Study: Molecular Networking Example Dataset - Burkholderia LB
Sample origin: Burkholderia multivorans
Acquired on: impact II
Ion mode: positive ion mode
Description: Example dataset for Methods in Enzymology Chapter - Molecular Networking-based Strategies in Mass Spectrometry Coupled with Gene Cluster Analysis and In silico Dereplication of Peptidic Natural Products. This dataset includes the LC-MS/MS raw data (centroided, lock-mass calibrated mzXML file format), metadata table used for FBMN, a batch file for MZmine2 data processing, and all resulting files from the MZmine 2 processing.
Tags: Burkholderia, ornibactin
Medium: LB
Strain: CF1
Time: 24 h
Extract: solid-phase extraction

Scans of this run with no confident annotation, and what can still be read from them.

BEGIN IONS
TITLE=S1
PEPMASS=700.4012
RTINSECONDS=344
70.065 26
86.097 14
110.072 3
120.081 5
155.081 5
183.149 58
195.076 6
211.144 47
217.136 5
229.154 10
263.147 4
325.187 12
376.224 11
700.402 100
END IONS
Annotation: Ion C35H54N7O8+, likely [M+H]+ of C35H53N7O8; structure open. A better scan would help confirm this. (p = 0.81).
Peak assignments: 700.402 = precursor; 229.154 = C11H21N2O3+; 211.144 = C11H19N2O2+; 195.076 = C9H11N2O3+; 155.081 = C7H11N2O2+; 120.081 = C8H10N+; 110.072 = C5H8N3+; 86.097 = C5H12N+; 70.065 = C4H8N+

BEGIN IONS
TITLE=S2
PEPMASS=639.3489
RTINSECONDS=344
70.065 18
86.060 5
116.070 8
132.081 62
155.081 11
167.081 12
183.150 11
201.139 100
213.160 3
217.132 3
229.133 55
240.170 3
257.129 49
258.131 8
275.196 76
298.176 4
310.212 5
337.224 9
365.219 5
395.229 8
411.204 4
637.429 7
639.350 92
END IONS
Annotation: Ion C33H47N6O7+, likely [M+H]+ of C33H46N6O7; structure open. A better scan would help confirm this. (p = 0.90).
Peak assignments: 639.350 = precursor; 411.204 = C22H27N4O4+; 310.212 = C16H28N3O3+; 298.176 = C14H24N3O4+; 257.129 = C15H17N2O2+; 229.133 = C14H17N2O+; 201.139 = C13H17N2+; 167.081 = C8H11N2O2+; 155.081 = C7H11N2O2+; 132.081 = C9H10N+; 116.070 = C5H10NO2+; 86.060 = C4H8NO+; 70.065 = C4H8N+

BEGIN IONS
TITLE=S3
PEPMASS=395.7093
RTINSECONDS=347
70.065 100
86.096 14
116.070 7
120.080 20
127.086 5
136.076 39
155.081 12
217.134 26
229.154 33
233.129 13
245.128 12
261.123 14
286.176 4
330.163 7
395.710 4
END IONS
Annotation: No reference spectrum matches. No formula scored well. By mass alone: 116.070 C5H10NO2+, 86.096 C5H12N+, 70.065 C4H8N+.

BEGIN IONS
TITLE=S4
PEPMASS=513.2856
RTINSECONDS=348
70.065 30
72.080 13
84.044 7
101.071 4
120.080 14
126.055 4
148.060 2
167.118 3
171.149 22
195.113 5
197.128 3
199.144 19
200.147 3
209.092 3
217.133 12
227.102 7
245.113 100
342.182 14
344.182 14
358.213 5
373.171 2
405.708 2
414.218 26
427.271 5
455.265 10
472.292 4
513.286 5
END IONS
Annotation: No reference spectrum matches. No formula scored well. By mass alone: 72.080 C4H10N+, 70.065 C4H8N+.

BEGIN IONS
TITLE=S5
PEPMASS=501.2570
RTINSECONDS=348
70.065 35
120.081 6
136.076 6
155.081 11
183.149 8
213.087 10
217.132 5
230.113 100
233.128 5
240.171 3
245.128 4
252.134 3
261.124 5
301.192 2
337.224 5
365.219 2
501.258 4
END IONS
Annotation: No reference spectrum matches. No formula scored well. By mass alone: 120.081 C8H10N+, 70.065 C4H8N+.

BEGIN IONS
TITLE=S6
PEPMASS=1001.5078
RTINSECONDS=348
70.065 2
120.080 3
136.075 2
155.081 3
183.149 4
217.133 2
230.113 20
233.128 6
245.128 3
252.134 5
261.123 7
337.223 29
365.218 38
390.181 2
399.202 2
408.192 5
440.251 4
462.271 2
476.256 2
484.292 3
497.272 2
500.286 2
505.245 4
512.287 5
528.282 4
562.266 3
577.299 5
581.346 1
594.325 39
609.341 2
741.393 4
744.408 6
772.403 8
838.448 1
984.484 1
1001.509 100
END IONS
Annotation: Tentatively CCC(C)C(NC(=O)C1CCCN1C(=O)CNC(=O)C1CCCN1C(=O)C(Cc1ccccc1)NC(=O)C1CCCN1C(=O)C(N)Cc1ccc(O)cc1)C(=O)N1CCCC1C(=O)NC(CC(N)=O)C(=O)O or a related isomer (C50H68N10O12, [M+H]+). Likely class: Carboxylic acids and derivatives. (p = 0.51).
Peak assignments: 1001.509 = precursor; 261.123 = C14H17N2O3+; 252.134 = C12H18N3O3+; 245.128 = C14H17N2O2+; 233.128 = C13H17N2O2+; 217.133 = C13H17N2O+; 155.081 = C7H11N2O2+; 136.075 = C8H10NO+; 120.080 = C8H10N+; 70.065 = C4H8N+
Ranked candidates for C50H68N10O12 [M+H]+: CCC(C)C(NC(=O)C1CCCN1C(=O)CNC(=O)C1CCCN1C(=O)C(Cc1ccccc1)NC(=O)C1CCCN1C(=O)C(N)Cc1ccc(O)cc1)C(=O)N1CCCC1C(=O)NC(CC(N)=O)C(=O)O: 0.38; other: 0.62

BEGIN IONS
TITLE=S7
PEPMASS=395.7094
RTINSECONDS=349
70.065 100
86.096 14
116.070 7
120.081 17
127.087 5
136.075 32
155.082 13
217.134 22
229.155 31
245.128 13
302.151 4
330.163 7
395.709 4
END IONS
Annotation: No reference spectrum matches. No formula scored well. By mass alone: 120.081 C8H10N+, 116.070 C5H10NO2+, 86.096 C5H12N+, 70.065 C4H8N+.

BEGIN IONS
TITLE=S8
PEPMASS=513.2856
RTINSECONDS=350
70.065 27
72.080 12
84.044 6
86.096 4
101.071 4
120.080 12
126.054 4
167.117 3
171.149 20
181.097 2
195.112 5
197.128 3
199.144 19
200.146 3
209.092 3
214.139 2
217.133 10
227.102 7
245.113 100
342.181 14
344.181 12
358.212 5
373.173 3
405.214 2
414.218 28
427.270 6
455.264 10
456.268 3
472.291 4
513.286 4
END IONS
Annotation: Best ion formula, uncertain: C26H37N6O5+. The call may need more than this one scan. (p = 0.68).
Peak assignments: 513.286 = precursor; 455.264 = C25H35N4O4+; 217.133 = C13H17N2O+; 199.144 = C10H19N2O2+; 195.112 = C10H15N2O2+; 171.149 = C9H19N2O+; 126.054 = C6H8NO2+; 120.080 = C8H10N+; 101.071 = C4H9N2O+; 86.096 = C5H12N+; 84.044 = C4H6NO+; 72.080 = C4H10N+; 70.065 = C4H8N+
Ranked candidates for C26H36N6O5 [M+H]+: Angiotensin I/II (5-8), CCC(C)C(N)C(=O)NC(Cc1cnc[nH]1)C(=O)N1CCCC1C(=O)NC(Cc1ccccc1)C(=O)O: 0.34; CC(C)CC(N)C(=O)NC(Cc1cnc[nH]1)C(=O)N1CCCC1C(=O)NC(Cc1ccccc1)C(=O)O (in silico): 0.03; other: 0.63
